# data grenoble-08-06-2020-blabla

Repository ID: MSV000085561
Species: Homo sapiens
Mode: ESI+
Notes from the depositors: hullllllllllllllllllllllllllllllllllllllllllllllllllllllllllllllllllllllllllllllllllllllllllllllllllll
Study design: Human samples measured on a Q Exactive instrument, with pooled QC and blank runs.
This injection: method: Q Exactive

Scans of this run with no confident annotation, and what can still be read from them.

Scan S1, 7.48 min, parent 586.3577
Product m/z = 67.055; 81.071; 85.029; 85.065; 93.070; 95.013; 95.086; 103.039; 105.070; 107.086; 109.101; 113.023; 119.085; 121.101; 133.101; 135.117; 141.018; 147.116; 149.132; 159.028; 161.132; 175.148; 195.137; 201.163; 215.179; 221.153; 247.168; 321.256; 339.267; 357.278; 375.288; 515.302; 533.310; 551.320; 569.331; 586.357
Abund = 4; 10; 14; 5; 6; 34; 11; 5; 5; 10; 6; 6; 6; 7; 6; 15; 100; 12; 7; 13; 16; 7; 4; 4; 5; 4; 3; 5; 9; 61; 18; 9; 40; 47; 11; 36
ann = C5H7+; C6H9+; C4H5O2+; C5H9O+; C7H9+; C5H3O2+; C7H11+; C4H7O3+; C8H9+; C8H11+; C8H13+; C5H5O3+; C9H11+; C9H13+; C10H13+; C10H15+; C6H5O4+; C11H15+; C11H17+; C6H7O5+; C12H17+; C13H19+; -; -; -; -; -; -; -; -; -; C30H43O7+ loss of H9NO3; -; -; -; C30H52NO10+ precursor
Tentatively hyodeoxycholate 6-O-(beta-glucuronate), CC(CCC(=O)O)C1CCC2C3CC(OC4OC(C(=O)O)C(O)C(O)C4O)C4CC(O)CCC4(C)C3CCC12C or a related isomer (C30H48O10, [M+NH4]+). Class: Steroids and steroid derivatives. Estimated probability 0.51.
Ranked candidates for C30H48O10 [M+NH4]+: chenodeoxycholoyl-24-O-(beta-glucuronate), CC(CCC(=O)OC1OC(C(=O)O)C(O)C(O)C1O)C1CCC2C3C(O)CC4CC(O)CCC4(C)C3CCC12C (13%); CC(CCC(=O)O)C1CCC2C3C(O)CC4CC(OC(=O)C(O)C(O)C(O)C(O)C=O)CCC4(C)C3CCC12C (in silico) (5%); hyodeoxycholate 6-O-(beta-glucuronate), CC(CCC(=O)O)C1CCC2C3CC(OC4OC(C(=O)O)C(O)C(O)C4O)C4CC(O)CCC4(C)C3CCC12C (4%); hyodeoxycholoyl-24-O-(beta-glucuronate), CC(CCC(=O)OC1OC(C(=O)O)C(O)C(O)C1O)C1CCC2C3CC(O)C4CC(O)CCC4(C)C3CCC12C (3%); not listed (75%)

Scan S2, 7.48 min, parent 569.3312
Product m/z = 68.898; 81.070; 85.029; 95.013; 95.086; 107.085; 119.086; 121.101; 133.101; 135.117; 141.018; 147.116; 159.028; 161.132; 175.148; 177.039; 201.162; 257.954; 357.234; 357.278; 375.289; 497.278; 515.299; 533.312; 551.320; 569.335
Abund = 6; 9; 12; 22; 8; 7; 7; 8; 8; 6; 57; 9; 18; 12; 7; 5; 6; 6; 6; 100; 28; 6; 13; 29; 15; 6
Likely formula C30H48O10 ([M+H]+, ion C30H49O10+).

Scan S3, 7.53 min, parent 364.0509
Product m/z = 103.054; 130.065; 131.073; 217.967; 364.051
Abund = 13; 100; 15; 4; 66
ann = C8H7+; C9H8N+; C9H9N+•; -; C16H15ClN3O3S+ precursor
Tentatively dehydroindapamide, Cc1cc2ccccc2n1NC(=O)c1ccc(Cl)c(S(N)(=O)=O)c1 (C16H14ClN3O3S, [M+H]+). Class: Benzene and substituted derivatives. Estimated probability 0.54.
Ranked candidates for C16H14ClN3O3S [M+H]+: dehydroindapamide, Cc1cc2ccccc2n1NC(=O)c1ccc(Cl)c(S(N)(=O)=O)c1 (54%); not listed (46%)
